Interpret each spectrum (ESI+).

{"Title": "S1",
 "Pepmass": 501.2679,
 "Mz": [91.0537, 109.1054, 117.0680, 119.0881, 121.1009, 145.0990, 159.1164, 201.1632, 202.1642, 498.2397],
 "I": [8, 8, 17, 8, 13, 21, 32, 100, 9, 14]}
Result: Ion formula probably C25H41O10+. (p = 0.59). RT = 224 s.
Peaks:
- 91.0537: C7H7+
- 121.1009: C9H13+
- 159.1164: C12H15+
- 201.1632: C15H21+

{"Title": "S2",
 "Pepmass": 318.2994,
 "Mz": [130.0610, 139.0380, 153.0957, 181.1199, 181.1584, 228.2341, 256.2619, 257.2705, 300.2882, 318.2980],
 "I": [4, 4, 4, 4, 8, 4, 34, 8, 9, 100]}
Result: Ion formula probably C18H40NO3+. (p = 0.86). RT = 225 s.
Peaks:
- 256.2619: C16H34NO+ (C2H6O2 lost)
- 300.2882: C18H38NO2+ (H2O lost)
- 318.2980: precursor

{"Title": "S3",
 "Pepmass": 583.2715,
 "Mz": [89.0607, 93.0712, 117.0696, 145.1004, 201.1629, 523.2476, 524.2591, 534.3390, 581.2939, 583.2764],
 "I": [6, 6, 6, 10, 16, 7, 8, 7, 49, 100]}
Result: Low-mass fragments fit 145.1004 C11H13+, 117.0696 C9H9+. Formula: undetermined. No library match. RT = 225 s

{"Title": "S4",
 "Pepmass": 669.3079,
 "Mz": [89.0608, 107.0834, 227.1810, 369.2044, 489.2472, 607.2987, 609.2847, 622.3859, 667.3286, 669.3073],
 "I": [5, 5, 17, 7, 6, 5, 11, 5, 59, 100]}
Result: Ion formula probably C31H50NaO14+. This scan alone may not settle the call. RT = 226 s

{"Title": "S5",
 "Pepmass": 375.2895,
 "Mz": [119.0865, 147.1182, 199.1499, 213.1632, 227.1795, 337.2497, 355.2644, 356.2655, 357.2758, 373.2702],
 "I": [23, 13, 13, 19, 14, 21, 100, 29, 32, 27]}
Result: Composition C24H39O3+; not identified further. RT = 228 s

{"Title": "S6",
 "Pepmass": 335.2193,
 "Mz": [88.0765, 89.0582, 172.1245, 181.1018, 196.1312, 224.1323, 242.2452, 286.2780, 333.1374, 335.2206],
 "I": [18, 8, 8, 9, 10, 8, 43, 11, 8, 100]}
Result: Ion formula probably C18H32NaO4+. This scan alone may not settle the call. RT = 228 s

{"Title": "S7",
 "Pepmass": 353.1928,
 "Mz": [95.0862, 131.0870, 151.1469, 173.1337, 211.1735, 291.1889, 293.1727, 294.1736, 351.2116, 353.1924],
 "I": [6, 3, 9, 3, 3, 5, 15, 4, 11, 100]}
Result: Ion formula probably C17H30NaO6+. This scan alone may not settle the call. RT = 230 s

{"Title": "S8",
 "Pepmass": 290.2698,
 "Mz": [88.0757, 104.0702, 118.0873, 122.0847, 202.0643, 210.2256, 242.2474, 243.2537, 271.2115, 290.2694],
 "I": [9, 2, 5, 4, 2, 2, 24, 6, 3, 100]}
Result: Ion formula probably C16H36NO3+. This scan alone may not settle the call. (p = 0.83). RT = 231 s.
Peaks:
- 88.0757: C4H10NO+
- 104.0702: C4H10NO2+ (C12H26O lost)
- 242.2474: C15H32NO+ (CH4O2 lost)
- 290.2694: precursor

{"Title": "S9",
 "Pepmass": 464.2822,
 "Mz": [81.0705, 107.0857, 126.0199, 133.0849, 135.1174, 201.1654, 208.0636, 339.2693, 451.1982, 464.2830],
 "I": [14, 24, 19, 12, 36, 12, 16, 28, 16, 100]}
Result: Composition C26H42NO4S+; not identified further. RT = 232 s

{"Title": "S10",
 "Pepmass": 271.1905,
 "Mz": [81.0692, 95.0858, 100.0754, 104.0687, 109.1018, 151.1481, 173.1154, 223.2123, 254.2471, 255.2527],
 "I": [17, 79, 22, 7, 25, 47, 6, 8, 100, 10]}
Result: Ion C15H27O4+, likely [M+H]+ of C15H26O4; structure open. This scan alone may not settle the call. (p = 0.84). RT = 232 s.
Peaks:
- 81.0692: C6H9+ (C9H18O4 lost)
- 95.0858: C7H11+ (C8H16O4 lost)
- 109.1018: C8H13+ (C7H14O4 lost)
- 151.1481: C11H19+ (C4H8O4 lost)

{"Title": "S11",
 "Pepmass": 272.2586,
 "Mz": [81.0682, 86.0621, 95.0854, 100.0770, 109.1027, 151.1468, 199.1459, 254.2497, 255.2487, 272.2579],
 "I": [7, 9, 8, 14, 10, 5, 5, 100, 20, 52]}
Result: Composition C16H34NO2+; not identified further. This scan alone may not settle the call. RT = 234 s

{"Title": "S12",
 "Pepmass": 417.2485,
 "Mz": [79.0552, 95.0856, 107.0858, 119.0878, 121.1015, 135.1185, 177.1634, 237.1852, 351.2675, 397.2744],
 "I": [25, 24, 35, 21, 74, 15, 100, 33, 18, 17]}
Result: Ion formula probably C21H37O8+. This ion alone may not settle the call. (p = 0.76). RT = 234 s.
Peaks:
- 95.0856: C7H11+
- 107.0858: C8H11+
- 121.1015: C9H13+
- 177.1634: C13H21+
- 237.1852: C15H25O2+ (C6H12O6 lost)

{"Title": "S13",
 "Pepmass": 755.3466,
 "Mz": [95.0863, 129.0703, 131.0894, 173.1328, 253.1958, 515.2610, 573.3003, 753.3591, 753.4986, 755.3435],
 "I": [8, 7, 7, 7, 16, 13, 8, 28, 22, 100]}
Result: Low-mass fragments fit 173.1328 C13H17+, 129.0703 C10H9+. Formula: undetermined. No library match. RT = 235 s

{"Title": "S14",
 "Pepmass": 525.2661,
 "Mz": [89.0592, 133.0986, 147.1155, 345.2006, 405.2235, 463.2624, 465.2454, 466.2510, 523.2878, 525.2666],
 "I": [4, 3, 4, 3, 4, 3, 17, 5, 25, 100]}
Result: Ion formula probably C25H42NaO10+. This scan alone may not settle the call. RT = 236 s

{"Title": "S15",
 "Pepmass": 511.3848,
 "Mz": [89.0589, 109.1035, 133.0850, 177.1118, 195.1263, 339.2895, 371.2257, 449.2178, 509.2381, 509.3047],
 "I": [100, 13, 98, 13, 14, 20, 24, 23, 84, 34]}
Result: [M+H]+ of C26H54O9; a weak lead is CCCCCCCCCCOCCOCCOCCOCCOCCOCCOCCOCCO or something close to it. This scan alone may not settle the call. (p = 0.51). RT = 238 s.
Peaks:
- 89.0589: C4H9O2+
- 133.0850: C6H13O3+
- 177.1118: C8H17O4+
- 371.2257: C16H35O9+ (C10H20 lost)
Chance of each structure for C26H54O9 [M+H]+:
- CCCCCCCCCCOCCOCCOCCOCCOCCOCCOCCOCCO (0.51)
- none of these (0.49)

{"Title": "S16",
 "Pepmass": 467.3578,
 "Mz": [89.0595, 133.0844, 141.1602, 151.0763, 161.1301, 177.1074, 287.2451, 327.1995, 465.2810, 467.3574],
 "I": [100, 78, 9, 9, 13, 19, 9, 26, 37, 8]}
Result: Ion formula probably C24H51O8+. RT = 238 s

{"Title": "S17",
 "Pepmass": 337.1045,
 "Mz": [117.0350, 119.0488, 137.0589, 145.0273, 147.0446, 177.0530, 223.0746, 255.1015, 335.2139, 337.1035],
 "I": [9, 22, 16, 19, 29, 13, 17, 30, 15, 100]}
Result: Ion C18H18NaO5+, likely [M+Na]+ of C18H18O5; structure open. (p = 0.71). RT = 240 s.
Peaks:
- 119.0488: C8H7O+
- 137.0589: C8H9O2+
- 145.0273: C9H5O2+ (C9H13NaO3 lost)
- 147.0446: C9H7O2+ (C9H11NaO3 lost)
- 223.0746: C15H11O2+ (C3H7NaO3 lost)
- 255.1015: C16H15O3+ (C2H3NaO2 lost)
- 337.1035: precursor

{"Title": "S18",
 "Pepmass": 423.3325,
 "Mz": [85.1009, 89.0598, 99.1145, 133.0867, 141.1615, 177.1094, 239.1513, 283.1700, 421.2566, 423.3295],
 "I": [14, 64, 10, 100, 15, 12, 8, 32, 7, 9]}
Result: Ion formula probably C22H47O7+. This scan alone may not settle the call. RT = 240 s

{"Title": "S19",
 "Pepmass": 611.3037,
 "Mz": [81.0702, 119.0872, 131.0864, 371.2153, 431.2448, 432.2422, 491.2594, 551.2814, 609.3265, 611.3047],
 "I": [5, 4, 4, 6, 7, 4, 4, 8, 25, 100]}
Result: Neutral losses: C2H4O2 to 551.2814. Low-mass fragments fit 81.0702 C6H9+. Formula: undetermined. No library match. RT = 241 s

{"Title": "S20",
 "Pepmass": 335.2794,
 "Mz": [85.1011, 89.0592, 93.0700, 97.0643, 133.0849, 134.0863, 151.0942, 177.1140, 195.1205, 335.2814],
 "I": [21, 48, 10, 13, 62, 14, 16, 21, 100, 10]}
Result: Composition C18H39O5+; not identified further. This scan alone may not settle the call. RT = 244 s

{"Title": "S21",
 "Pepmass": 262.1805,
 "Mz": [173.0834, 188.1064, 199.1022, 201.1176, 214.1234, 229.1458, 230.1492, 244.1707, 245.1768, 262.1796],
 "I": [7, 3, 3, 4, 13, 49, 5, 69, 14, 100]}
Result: Composition C16H24NO2+; not identified further. This scan alone may not settle the call. RT = 246 s

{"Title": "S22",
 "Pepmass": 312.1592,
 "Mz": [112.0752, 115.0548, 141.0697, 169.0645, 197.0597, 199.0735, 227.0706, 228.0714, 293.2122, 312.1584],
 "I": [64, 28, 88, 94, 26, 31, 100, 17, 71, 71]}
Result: [M+H]+ of C19H21NO3; best candidate, uncertain: Piperettine, O=C(C=CC=CC=Cc1ccc2c(c1)OCO2)N1CCCCC1. (p = 0.67). RT = 247 s.
Peaks:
- 112.0752: C6H10NO+
- 115.0548: C9H7+ (C10H15NO3 lost)
- 141.0697: C11H9+ (C8H13NO3 lost)
- 169.0645: C12H9O+ (C7H13NO2 lost)
- 197.0597: C13H9O2+ (C6H13NO lost)
- 227.0706: C14H11O3+ (C5H11N lost)
- 312.1584: precursor
Chance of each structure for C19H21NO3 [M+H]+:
- Piperettine, O=C(C=CC=CC=Cc1ccc2c(c1)OCO2)N1CCCCC1 (0.67)
- none of these (0.33)

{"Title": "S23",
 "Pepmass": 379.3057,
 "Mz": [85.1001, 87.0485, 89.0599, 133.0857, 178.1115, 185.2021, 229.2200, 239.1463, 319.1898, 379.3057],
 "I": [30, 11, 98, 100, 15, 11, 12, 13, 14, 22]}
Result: Ion C20H43O6+, likely [M+H]+ of C20H42O6; structure open. This scan alone may not settle the call. (p = 0.75). RT = 247 s.
Peaks:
- 85.1001: C6H13+
- 89.0599: C4H9O2+
- 133.0857: C6H13O3+
- 379.3057: precursor
Chance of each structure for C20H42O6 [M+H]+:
- 2-[2-[2-[2-(2-decoxyethoxy)ethoxy]ethoxy]ethoxy]ethanol, CCCCCCCCCCOCCOCCOCCOCCOCCO (0.31)
- CC(C)CCCCCCCOCCOCCOCCOCCOCCO (0.09)
- CCCCCCC(C)CCOCCOCCOCCOCCOCCO (0.03)
- CCCCCCCCC(C)OCCOCCOCCOCCOCCO (0.03)
- CCCCCCCC(C)COCCOCCOCCOCCOCCO (0.03)
- none of these (0.51)

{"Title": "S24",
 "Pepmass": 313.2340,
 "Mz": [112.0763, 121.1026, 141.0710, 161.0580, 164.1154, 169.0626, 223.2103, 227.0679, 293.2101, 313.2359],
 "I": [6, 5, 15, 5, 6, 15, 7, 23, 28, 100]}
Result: Ion formula probably C16H34NaO4+. This ion alone may not settle the call. RT = 250 s

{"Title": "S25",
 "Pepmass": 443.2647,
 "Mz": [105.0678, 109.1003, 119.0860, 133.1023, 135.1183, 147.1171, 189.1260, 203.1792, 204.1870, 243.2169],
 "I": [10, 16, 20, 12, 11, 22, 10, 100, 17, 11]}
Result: Ion formula probably C23H39O8+. (p = 0.83). RT = 251 s.
Peaks:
- 109.1003: C8H13+
- 119.0860: C9H11+
- 147.1171: C11H15+
- 203.1792: C15H23+
- 204.1870: C15H24+•

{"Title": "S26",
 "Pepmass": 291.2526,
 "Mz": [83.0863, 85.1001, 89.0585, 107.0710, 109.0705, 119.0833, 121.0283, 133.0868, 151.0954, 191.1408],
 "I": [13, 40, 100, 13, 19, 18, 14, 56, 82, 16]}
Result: Composition C16H35O4+; not identified further. This scan alone may not settle the call. RT = 252 s

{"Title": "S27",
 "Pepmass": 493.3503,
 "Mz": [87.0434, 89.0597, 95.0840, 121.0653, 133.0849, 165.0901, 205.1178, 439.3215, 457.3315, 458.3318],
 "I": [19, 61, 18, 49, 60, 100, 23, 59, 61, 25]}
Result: Ion formula probably C29H49O6+. This scan alone may not settle the call. (p = 0.52). RT = 252 s.
Peaks:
- 87.0434: C4H7O2+
- 121.0653: C8H9O+
- 165.0901: C10H13O2+
- 439.3215: C29H43O3+ (3 H2O lost)
- 457.3315: C29H45O4+ (2 H2O lost)

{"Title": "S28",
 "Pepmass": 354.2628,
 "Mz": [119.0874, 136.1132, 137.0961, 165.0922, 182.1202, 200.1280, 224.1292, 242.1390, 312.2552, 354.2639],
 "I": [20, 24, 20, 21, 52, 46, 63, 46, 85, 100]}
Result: Composition C20H36NO4+; not identified further. This scan alone may not settle the call. RT = 256 s

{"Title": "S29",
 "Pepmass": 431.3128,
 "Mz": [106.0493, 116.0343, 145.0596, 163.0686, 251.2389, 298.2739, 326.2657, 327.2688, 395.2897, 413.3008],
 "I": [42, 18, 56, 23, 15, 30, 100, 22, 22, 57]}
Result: Ion formula probably C22H43N2O6+. This scan alone may not settle the call. (p = 0.71). RT = 257 s.
Peaks:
- 106.0493: C3H8NO3+
- 116.0343: C4H6NO3+
- 145.0596: C5H9N2O3+
- 298.2739: C18H36NO2+ (C4H7NO4 lost)
- 395.2897: C22H39N2O4+ (2 H2O lost)
- 413.3008: C22H41N2O5+ (H2O lost)
Chance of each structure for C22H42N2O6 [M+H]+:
- N-3-hydroxy-13-methyl-hexadecanoyl glycyl-serine, CC(C)CCCCCCCCCCCC(O)CC(=O)NCC(=O)NC(CO)C(=O)O (0.12)
- CCCCCCCCCCCCCCC(O)CC(=O)NCC(=O)NC(CO)C(=O)O (in silico) (0.03)
- none of these (0.85)

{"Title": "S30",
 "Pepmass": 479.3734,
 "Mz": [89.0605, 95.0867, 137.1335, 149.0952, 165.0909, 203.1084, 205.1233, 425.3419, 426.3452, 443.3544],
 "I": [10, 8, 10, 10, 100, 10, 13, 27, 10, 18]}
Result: [M+H]+ of C29H50O5; a weak lead is Cc1c(C)c2c(c(C)c1O)CCC(C)(CCCC(C)CCCC(C)(O)CCC(O)C(C)(C)O)O2 or something close to it. Class: Prenol lipids. This scan alone may not settle the call. (p = 0.51). RT = 259 s.
Peaks:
- 149.0952: C10H13O+
- 165.0909: C10H13O2+
- 425.3419: C29H45O2+ (3 H2O lost)
Chance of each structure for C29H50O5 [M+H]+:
- Cc1c(C)c2c(c(C)c1O)CCC(C)(CCCC(C)CCCC(C)(O)CCC(O)C(C)(C)O)O2 (0.27)
- Cc1c(C)c2c(c(C)c1O)CCC(C)(CCCC(CO)CCCC(CO)CCCC(C)CO)O2 (0.06)
- CCC(O)C(O)CCC(C)(O)CCCC(C)CCCC1(C)CCc2c(C)c(O)c(C)c(C)c2O1 (0.03)
- none of these (0.64)

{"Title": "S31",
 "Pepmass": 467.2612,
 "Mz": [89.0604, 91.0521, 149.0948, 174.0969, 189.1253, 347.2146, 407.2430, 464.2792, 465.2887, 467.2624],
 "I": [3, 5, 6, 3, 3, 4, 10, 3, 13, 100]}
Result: Ion formula probably C23H40NaO8+. RT = 260 s

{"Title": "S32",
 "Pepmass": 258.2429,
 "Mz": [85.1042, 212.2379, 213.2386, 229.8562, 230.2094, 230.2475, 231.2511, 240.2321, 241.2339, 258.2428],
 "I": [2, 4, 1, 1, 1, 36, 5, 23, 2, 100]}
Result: Composition C15H32NO2+; not identified further. This scan alone may not settle the call. (p = 0.97). RT = 261 s.
Peaks:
- 230.2475: C14H32NO+ (CO lost)
- 240.2321: C15H30NO+ (H2O lost)
- 258.2428: precursor

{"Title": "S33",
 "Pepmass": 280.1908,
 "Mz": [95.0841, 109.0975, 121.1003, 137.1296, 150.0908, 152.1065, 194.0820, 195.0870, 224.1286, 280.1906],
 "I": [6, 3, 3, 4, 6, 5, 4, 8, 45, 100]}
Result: Neutral losses: C4H8 to 224.1286. Low-mass fragments fit 152.1065 C9H14NO+, 150.0908 C9H12NO+, 121.1003 C9H13+. Candidate ion formulas, none certain: C16H26NO3+, score 0.38. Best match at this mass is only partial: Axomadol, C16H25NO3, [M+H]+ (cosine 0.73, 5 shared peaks). RT = 262 s

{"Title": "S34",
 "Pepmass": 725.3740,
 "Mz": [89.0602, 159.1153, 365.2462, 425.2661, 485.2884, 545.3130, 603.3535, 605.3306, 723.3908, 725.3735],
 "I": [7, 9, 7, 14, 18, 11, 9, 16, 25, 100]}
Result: Ion formula probably C35H58NaO14+. This scan alone may not settle the call. (p = 0.77). RT = 263 s.
Peaks:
- 89.0602: C4H9O2+
- 365.2462: C25H33O2+
- 425.2661: C25H38NaO4+
- 485.2884: C27H42NaO6+
- 603.3535: C34H51O9+ (CH7NaO5 lost)
- 725.3735: precursor

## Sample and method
Organism: Homo sapiens
Acquired on: maXis
Preparation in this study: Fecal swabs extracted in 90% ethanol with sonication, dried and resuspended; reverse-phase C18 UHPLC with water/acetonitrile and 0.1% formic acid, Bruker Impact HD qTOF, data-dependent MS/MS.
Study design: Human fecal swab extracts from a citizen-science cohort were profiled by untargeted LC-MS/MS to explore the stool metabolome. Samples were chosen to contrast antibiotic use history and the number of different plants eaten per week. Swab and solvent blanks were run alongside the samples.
Extract: 90% ethanol
Material: feces (swab extract)
Data set: AMG 500 09202016
MassIVE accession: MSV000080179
